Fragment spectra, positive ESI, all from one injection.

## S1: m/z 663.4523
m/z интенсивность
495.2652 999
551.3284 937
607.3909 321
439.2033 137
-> [M+H]+ of C42H63O4P, probably Tris(2,4-di-tert-butylphenyl)phosphate, CC(C)(C)c1ccc(OP(=O)(Oc2ccc(C(C)(C)C)cc2C(C)(C)C)Oc2ccc(C(C)(C)C)cc2C(C)(C)C)c(C(C)(C)C)c1. Observed at 3563 s.
Peak assignments: 439.2033 C26H32O4P+ | 495.2652 C30H40O4P+ | 551.3284 C34H48O4P+ | 607.3909 C38H56O4P+ loss of C4H8
Possible structures for C42H63O4P [M+H]+ (probability): Tris(2,4-di-tert-butylphenyl)phosphate, CC(C)(C)c1ccc(OP(=O)(Oc2ccc(C(C)(C)C)cc2C(C)(C)C)Oc2ccc(C(C)(C)C)cc2C(C)(C)C)c(C(C)(C)C)c1 80% | tris(3,5-ditert-butylphenyl) phosphate, CC(C)(C)c1cc(OP(=O)(Oc2cc(C(C)(C)C)cc(C(C)(C)C)c2)Oc2cc(C(C)(C)C)cc(C(C)(C)C)c2)cc(C(C)(C)C)c1 4% | none of these 16%

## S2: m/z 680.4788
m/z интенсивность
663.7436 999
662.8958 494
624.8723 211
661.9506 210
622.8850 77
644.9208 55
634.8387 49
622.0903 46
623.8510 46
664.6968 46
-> Ion formula C42H67NO4P+; adduct and structure open. This ion alone may not settle the call. Some main peaks are unassigned, so the spectrum may be mixed. Observed at 3564 s.

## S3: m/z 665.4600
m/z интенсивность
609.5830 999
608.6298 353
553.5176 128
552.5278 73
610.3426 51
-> Best ion formula, uncertain: C42H64O4P+. What was isolated is the M+2 isotope of that ion. Observed at 3566 s.

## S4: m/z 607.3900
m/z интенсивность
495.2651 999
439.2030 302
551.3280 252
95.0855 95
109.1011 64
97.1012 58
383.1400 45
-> C38H56O4P+; most likely C38H55O4P as [M+H]+. No structure assigned. Observed at 3566 s.
Peak assignments: 95.0855 C7H11+ | 97.1012 C7H13+ | 109.1011 C8H13+ | 383.1400 C22H24O4P+ | 439.2030 C26H32O4P+ | 495.2651 C30H40O4P+ | 551.3280 C34H48O4P+ loss of C4H8
Possible structures for C38H55O4P [M+H]+ (probability): CC(C)(C)c1ccc(OP(=O)(Oc2ccc(C(C)(C)C)cc2C(C)(C)C)Oc2ccc(C(C)(C)C)cc2C(C)(C)C)cc1 (in silico) 15% | (2-tert-butylphenyl) bis(2,4-ditert-butylphenyl) phosphate, CC(C)(C)c1ccc(OP(=O)(Oc2ccccc2C(C)(C)C)Oc2ccc(C(C)(C)C)cc2C(C)(C)C)c(C(C)(C)C)c1 6% | none of these 79%

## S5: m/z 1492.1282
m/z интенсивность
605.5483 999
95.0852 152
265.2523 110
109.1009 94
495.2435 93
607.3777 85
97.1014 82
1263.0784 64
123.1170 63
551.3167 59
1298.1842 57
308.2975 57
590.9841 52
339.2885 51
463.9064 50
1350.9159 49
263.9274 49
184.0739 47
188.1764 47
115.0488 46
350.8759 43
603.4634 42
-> Fragments with one fitting formula: 123.1170 C9H15+, 109.1009 C8H13+, 97.1014 C7H13+, 95.0852 C7H11+. Observed at 3569 s.

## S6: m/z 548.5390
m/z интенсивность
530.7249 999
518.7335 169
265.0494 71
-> Ion formula C36H70NO2+; adduct and structure open. This scan alone may not settle the call. Some main peaks are unassigned, so the spectrum may be mixed. Observed at 3571 s.

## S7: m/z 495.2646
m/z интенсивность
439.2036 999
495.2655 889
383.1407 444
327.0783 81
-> [M+H]+ of C30H39O4P; best candidate, uncertain: tris(4-tert-butylphenyl) phosphate, CC(C)(C)c1ccc(OP(=O)(Oc2ccc(C(C)(C)C)cc2)Oc2ccc(C(C)(C)C)cc2)cc1. Likely class: Organic phosphoric acids and derivatives. Observed at 3572 s.
Peak assignments: 327.0783 C18H16O4P+ | 383.1407 C22H24O4P+ | 439.2036 C26H32O4P+ loss of C4H8 | 495.2655 C30H40O4P+ precursor
Possible structures for C30H39O4P [M+H]+ (probability): tris(4-tert-butylphenyl) phosphate, CC(C)(C)c1ccc(OP(=O)(Oc2ccc(C(C)(C)C)cc2)Oc2ccc(C(C)(C)C)cc2)cc1 53% | Tris(tert-butylphenyl) phosphate, CC(C)(C)c1ccccc1OP(=O)(Oc1ccccc1C(C)(C)C)Oc1ccccc1C(C)(C)C 9% | tris[4-(2-methylpropyl)phenyl] phosphate, CC(C)Cc1ccc(OP(=O)(Oc2ccc(CC(C)C)cc2)Oc2ccc(CC(C)C)cc2)cc1 6% | none of these 32%

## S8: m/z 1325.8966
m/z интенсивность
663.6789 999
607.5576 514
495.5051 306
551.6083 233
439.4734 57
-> Best ion formula, uncertain: C84H127O8P2+. This ion alone may not settle the call. Some main peaks are unassigned, so the spectrum may be mixed. Observed at 3573 s.

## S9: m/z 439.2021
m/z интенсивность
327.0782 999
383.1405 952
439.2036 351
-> C26H32O4P+; most likely C26H31O4P as [M+H]+. No structure assigned. Observed at 3576 s.
Peak assignments: 327.0782 C18H16O4P+ | 383.1405 C22H24O4P+ loss of C4H8 | 439.2036 C26H32O4P+ precursor
Possible structures for C26H31O4P [M+H]+ (probability): bis(4-tert-butylphenyl) phenyl phosphate, CC(C)(C)c1ccc(OP(=O)(Oc2ccccc2)Oc2ccc(C(C)(C)C)cc2)cc1 30% | bis(2-tert-butylphenyl) phenyl phosphate, CC(C)(C)c1ccccc1OP(=O)(Oc1ccccc1)Oc1ccccc1C(C)(C)C 12% | (2,4-ditert-butylphenyl) diphenyl phosphate, CC(C)(C)c1ccc(OP(=O)(Oc2ccccc2)Oc2ccccc2)c(C(C)(C)C)c1 3% | none of these 55%

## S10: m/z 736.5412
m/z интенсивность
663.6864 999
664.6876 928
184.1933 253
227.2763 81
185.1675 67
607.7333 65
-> Best ion formula, uncertain: C51H71NNaO+. Some main peaks are unassigned, so the spectrum may be mixed. Observed at 3586 s.

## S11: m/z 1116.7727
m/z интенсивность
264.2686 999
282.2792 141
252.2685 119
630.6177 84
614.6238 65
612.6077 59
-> [M+H-H2O]+ of C60H111NO18; a weak lead is iGb3Cer d18:1/24:1, CCCCCCCCC=CCCCCCCCCCCCCCC(=O)NC(COC1OC(CO)C(OC2OC(CO)C(O)C(OC3OC(CO)C(O)C(O)C3O)C2O)C(O)C1O)C(O)C=CCCCCCCCCCCCCC or something close to it. Observed at 3589 s.
Peak assignments: 252.2685 C17H34N+ | 264.2686 C18H34N+ | 282.2792 C18H36NO+ | 614.6238 C42H80NO+ | 630.6177 C42H80NO2+

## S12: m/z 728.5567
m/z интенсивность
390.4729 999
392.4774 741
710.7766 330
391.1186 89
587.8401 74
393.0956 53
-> Ion formula C41H79NO7P+; adduct and structure open. This scan alone may not settle the call. Some main peaks are unassigned, so the spectrum may be mixed. Observed at 3590 s.

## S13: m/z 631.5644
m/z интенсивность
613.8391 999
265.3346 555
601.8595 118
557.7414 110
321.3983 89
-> Best ion formula, uncertain: C41H75O4+. This scan alone may not settle the call. Some main peaks are unassigned, so the spectrum may be mixed. Observed at 3597 s.

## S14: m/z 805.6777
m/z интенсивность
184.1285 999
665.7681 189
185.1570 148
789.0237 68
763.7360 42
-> Best ion formula, uncertain: C45H94N2O7P+. This scan alone may not settle the call. Some main peaks are unassigned, so the spectrum may be mixed. Observed at 3599 s.

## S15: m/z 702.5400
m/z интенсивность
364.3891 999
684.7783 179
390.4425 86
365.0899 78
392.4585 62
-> Ion formula C39H77NO7P+; adduct and structure open. This scan alone may not settle the call. Some main peaks are unassigned, so the spectrum may be mixed. Observed at 3605 s.

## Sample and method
Sample origin: Homo sapiens
MS platform: LTQ Orbitrap Velos
Sample: time: 48 h; method: lipidomics LC-MS/MS positive mode, HSS T3 column, LTQ Orbitrap Velos; treatment: icMERS-CoV infection; material: primary human airway epithelial cells
Data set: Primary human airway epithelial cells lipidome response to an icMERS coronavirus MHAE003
